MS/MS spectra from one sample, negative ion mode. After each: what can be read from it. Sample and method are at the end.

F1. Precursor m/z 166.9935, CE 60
• 58.9915 = 14
• 60.9873 = 2
• 68.9958 = 100 "CF3- (C2HF3O lost)"
• 71.0114 = 1
• 73.0072 = 19
• 78.9587 = 1
• 80.9634 = 1
• 98.9740 = 1
• 108.0219 = 5
• 112.9857 = 32
• 123.0456 = 2
• 139.0401 = 1
• 152.0116 = 2
What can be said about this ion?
[M-H]- of C3H2F6O, probably Hexafluoro-2-propanol, OC(C(F)(F)F)C(F)(F)F. Estimated probability 0.72. tR 6.5 min.
Structure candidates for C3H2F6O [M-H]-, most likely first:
  Hexafluoro-2-propanol, OC(C(F)(F)F)C(F)(F)F 0.72
  none of these 0.28

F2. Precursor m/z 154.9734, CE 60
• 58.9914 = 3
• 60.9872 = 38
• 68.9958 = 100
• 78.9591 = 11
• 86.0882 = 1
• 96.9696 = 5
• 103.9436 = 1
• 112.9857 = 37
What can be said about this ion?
Likely inorganic or metal-containing ion. Estimated probability 0.80. tR 6.6 min.

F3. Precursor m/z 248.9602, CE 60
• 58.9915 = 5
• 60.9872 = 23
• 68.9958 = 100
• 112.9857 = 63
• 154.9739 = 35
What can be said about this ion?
Likely inorganic or metal-containing ion. Estimated probability 0.80. tR 6.5 min.

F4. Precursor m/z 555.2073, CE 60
• 59.0139 = 12 "C2H3O2-"
• 68.9957 = 40
• 78.9592 = 13
• 112.9860 = 16
• 121.0291 = 17 "C7H5O2-"
• 122.0372 = 18 "C7H6O2-•"
• 123.0453 = 13 "C7H7O2-"
• 135.0812 = 13 "C9H11O-"
• 149.0246 = 27 "C8H5O3-"
• 150.0323 = 100 "C8H6O3-•"
• 165.0557 = 81 "C9H9O3-"
• 168.2112 = 12
• 195.0672 = 42 "C10H11O4-"
• 443.6525 = 13
• 509.0457 = 15
• 529.1057 = 15
Identity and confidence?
Ion formula probably C26H35O13-. Estimated probability 0.64. tR 6.5 min.

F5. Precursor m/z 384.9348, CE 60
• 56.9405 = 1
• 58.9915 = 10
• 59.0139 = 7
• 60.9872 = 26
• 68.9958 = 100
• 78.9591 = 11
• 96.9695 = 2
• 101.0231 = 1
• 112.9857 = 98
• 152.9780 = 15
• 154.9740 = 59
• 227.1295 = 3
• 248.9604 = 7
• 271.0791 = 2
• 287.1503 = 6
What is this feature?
Likely inorganic or metal-containing ion. Estimated probability 0.80. tR 6.6 min.

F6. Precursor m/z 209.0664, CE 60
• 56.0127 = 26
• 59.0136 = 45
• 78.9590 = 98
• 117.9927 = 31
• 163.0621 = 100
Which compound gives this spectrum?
Ion formula C7H13O7-; adduct and structure open. This scan alone may not settle the call. Some main peaks are unassigned, so the spectrum may be mixed. tR 6.5 min.

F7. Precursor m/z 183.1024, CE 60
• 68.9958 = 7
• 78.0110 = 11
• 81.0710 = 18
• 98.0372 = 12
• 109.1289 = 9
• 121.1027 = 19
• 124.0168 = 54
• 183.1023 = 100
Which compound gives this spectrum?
Ion formula C10H15O3-; adduct and structure open. tR 6.5 min.

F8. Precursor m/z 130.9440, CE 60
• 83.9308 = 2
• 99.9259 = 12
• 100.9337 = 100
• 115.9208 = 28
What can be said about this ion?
Likely inorganic or metal-containing ion. Estimated probability 0.80. tR 6.6 min.

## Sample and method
Acquired on: Thermo Q Exactive Orbitrap
Study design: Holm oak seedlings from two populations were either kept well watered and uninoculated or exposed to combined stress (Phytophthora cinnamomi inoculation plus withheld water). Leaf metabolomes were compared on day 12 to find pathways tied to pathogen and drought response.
Method: negative mode
Run type: pooled QC
Sample: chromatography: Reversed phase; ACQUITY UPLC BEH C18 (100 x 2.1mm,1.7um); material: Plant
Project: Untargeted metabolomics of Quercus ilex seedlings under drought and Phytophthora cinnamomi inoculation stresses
